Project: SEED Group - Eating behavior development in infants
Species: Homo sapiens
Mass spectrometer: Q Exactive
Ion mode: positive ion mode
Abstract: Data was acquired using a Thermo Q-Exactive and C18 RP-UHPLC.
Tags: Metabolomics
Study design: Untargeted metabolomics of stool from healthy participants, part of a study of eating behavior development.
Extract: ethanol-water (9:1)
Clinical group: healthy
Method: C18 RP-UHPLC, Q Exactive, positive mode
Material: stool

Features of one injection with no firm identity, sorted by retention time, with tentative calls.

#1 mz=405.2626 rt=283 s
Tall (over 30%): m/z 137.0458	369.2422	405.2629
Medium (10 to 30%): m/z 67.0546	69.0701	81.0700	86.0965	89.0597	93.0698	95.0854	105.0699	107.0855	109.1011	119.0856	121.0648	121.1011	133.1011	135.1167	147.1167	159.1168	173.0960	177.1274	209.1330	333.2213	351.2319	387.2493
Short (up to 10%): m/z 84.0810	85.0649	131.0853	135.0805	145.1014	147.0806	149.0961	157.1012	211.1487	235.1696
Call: Losses from the precursor: 2 H2O to 369.2422, 3 H2O to 351.2319. Low-mass fragments fit 121.1011 C9H13+, 119.0856 C9H11+, 109.1011 C8H13+, 107.0855 C8H11+, 95.0854 C7H11+, 93.0698 C7H9+, 81.0700 C6H9+, 69.0701 C5H9+.

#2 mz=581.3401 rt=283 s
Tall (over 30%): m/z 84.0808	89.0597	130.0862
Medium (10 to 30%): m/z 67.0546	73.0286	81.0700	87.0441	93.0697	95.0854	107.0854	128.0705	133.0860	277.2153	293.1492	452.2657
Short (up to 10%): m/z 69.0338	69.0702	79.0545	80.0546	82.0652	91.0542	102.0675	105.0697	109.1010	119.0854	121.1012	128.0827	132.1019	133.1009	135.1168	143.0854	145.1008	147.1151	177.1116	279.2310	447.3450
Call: Best ion formula, uncertain: C28H50N2NaO9+. This ion alone may not settle the call. Estimated probability 0.55.

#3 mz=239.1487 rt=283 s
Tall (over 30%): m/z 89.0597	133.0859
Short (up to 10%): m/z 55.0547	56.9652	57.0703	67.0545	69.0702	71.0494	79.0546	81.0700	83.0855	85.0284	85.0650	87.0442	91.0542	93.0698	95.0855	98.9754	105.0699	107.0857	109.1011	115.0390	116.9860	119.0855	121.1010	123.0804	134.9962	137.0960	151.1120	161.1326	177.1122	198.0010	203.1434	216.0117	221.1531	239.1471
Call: Likely pentaethylene glycol, OCCOCCOCCOCCOCCO (C10H22O6, [M+H]+). Estimated probability 0.76.
Possible structures for C10H22O6 [M+H]+ (probability): pentaethylene glycol, OCCOCCOCCOCCOCCO 0.76; none of these 0.24

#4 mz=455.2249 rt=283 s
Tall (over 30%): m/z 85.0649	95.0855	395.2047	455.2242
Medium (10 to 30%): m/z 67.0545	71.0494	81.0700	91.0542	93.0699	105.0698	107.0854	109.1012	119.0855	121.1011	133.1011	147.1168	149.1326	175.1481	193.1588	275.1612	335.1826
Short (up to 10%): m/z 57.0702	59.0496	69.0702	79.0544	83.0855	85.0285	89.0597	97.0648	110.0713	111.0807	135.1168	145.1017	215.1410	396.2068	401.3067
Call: Fragment formulas: 335.1826 C17H28NaO5+, 175.1481 C13H19+, 119.0855 C9H11+, 95.0855 C7H11+, 85.0649 C5H9O+, 71.0494 C4H7O+. C21H36NaO9+; most likely C21H36O9 as [M+Na]+. No structure assigned. Estimated probability 0.77.

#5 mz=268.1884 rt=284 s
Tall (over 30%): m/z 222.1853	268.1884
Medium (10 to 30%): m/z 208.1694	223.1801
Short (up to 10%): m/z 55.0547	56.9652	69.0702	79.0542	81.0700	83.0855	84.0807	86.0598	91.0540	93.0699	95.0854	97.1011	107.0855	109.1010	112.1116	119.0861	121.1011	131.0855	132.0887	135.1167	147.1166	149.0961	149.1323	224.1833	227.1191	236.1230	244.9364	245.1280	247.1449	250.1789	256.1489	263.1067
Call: Ion formula C13H27NNaO3+; adduct and structure open. This ion alone may not settle the call.

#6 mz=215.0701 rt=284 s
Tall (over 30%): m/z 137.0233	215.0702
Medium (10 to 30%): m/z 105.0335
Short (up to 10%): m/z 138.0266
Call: Likely 2,4-Dihydroxybenzophenone, O=C(c1ccccc1)c1ccc(O)cc1O (C13H10O3, [M+H]+). Likely class: Benzene and substituted derivatives. Estimated probability 0.73.
Possible structures for C13H10O3 [M+H]+ (probability): 2,4-Dihydroxybenzophenone, O=C(c1ccccc1)c1ccc(O)cc1O 0.73; none of these 0.27

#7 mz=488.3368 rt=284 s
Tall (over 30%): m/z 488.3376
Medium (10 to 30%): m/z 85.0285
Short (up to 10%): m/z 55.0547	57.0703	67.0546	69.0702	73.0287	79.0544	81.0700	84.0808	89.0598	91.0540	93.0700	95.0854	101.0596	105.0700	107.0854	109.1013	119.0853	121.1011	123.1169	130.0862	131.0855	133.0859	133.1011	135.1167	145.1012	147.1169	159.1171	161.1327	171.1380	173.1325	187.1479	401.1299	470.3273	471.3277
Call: Fragments: 470.3273 C29H44NO4+, 95.0854 C7H11+, 85.0285 C4H5O2+. Best ion formula, uncertain: C29H46NO5+. Estimated probability 0.89.

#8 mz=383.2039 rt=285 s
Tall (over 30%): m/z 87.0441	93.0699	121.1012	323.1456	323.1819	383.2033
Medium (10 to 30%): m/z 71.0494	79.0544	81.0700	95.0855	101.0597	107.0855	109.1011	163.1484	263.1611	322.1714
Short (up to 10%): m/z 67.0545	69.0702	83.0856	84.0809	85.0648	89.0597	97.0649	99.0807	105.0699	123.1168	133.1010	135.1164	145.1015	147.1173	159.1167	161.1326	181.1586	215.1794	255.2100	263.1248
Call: Losses from the precursor: C2H4O2 to 323.1819. Low-mass fragments fit 121.1012 C9H13+, 107.0855 C8H11+, 95.0855 C7H11+, 93.0699 C7H9+, 87.0441 C4H7O2+, 81.0700 C6H9+, 79.0544 C6H7+, 71.0494 C4H7O+.

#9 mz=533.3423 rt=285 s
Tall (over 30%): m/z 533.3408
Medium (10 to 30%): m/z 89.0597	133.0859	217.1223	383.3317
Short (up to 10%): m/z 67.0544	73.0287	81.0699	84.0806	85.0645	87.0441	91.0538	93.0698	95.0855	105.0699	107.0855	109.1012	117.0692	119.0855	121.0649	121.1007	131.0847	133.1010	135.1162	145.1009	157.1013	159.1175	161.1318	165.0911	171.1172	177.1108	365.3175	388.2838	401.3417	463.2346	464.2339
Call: Low-mass fragments fit 157.1013 C12H13+, 119.0855 C9H11+, 109.1012 C8H13+, 95.0855 C7H11+, 93.0698 C7H9+, 89.0597 C4H9O2+, 87.0441 C4H7O2+, 81.0699 C6H9+.

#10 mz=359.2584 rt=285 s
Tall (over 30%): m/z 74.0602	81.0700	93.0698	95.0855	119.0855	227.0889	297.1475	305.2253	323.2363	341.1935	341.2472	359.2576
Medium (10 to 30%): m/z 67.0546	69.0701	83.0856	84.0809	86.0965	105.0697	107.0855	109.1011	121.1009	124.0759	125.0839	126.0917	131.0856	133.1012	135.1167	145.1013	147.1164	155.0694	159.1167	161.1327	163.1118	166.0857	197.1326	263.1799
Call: Losses from the precursor: H2O to 341.2472, 2 H2O to 323.2363. Low-mass fragments fit 161.1327 C12H17+, 121.1009 C9H13+, 119.0855 C9H11+, 109.1011 C8H13+, 95.0855 C7H11+, 93.0698 C7H9+, 81.0700 C6H9+, 74.0602 C3H8NO+.

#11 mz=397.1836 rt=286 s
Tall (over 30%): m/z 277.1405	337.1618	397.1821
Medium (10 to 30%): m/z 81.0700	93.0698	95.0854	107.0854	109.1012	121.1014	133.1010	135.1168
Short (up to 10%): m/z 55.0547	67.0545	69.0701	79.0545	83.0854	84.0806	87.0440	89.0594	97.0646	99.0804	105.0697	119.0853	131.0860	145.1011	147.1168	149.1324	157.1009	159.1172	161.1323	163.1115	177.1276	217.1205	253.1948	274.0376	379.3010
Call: Losses from the precursor: C2H4O2 to 337.1618. Low-mass fragments fit 147.1168 C11H15+, 135.1168 C10H15+, 121.1014 C9H13+, 109.1012 C8H13+, 107.0854 C8H11+, 95.0854 C7H11+, 93.0698 C7H9+, 81.0700 C6H9+.

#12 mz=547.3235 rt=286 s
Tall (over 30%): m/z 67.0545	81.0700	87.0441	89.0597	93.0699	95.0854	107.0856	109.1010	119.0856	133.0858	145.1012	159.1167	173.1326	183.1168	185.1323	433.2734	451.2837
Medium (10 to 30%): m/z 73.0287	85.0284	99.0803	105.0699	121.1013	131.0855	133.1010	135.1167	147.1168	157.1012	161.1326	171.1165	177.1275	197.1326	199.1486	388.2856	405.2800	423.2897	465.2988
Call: Best ion formula, uncertain: C31H47O8+. A better scan would help confirm this. Estimated probability 0.81.

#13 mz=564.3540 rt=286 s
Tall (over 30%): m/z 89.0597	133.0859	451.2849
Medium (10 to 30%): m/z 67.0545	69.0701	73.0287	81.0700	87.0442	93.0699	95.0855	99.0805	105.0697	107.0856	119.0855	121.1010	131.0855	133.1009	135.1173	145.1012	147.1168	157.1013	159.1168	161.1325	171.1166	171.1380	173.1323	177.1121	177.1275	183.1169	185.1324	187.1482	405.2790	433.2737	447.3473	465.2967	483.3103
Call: Main product ions: 483.3103 C30H43O5+, 451.2849 C29H39O4+, 87.0442 C4H7O2+, 81.0700 C6H9+. Best ion formula, uncertain: C31H50NO8+. Estimated probability 0.57.

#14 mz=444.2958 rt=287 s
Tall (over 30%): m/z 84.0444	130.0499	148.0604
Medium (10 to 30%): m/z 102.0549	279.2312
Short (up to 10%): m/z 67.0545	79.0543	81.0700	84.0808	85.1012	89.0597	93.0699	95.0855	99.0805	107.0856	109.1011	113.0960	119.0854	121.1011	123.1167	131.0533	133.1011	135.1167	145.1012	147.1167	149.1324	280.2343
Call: Fragments: 148.0604 C5H10NO4+, 130.0499 C5H8NO3+. Tentatively 2-(17-carboxyheptadecanoylamino)pentanedioic acid, O=C(O)CCCCCCCCCCCCCCCCC(=O)NC(CCC(=O)O)C(=O)O or a related isomer (C23H41NO7, [M+H]+). Likely class: Carboxylic acids and derivatives. Estimated probability 0.52.
Possible structures for C23H41NO7 [M+H]+ (probability): 2-(17-carboxyheptadecanoylamino)pentanedioic acid, O=C(O)CCCCCCCCCCCCCCCCC(=O)NC(CCC(=O)O)C(=O)O 0.17; O=C(O)CCC(NC(=O)CCCCCCCC1OC1CCCCCCCCO)C(=O)O (in silico) 0.05; CCCCCCC(O)CC1OC1CCCCCCCC(=O)NC(CCC(=O)O)C(=O)O (in silico) 0.04; none of these 0.74

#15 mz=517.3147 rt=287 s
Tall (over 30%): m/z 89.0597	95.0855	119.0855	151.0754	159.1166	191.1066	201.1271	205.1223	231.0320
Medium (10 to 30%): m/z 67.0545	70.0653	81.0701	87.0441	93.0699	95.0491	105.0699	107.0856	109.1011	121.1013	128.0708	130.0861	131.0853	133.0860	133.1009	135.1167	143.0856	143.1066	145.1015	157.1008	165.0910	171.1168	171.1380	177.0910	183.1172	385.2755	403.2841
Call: Low-mass fragments fit 159.1166 C12H15+, 119.0855 C9H11+, 109.1011 C8H13+, 107.0856 C8H11+, 105.0699 C8H9+, 95.0855 C7H11+, 89.0597 C4H9O2+, 81.0701 C6H9+.

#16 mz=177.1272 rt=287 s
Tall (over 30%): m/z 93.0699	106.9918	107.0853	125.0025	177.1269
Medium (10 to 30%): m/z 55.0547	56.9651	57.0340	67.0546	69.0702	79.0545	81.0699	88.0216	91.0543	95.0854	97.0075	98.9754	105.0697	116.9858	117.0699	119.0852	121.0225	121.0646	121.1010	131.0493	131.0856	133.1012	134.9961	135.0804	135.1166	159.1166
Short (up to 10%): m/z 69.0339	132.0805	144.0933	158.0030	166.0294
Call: Ion formula C12H17O+; adduct and structure open. Estimated probability 1.00.
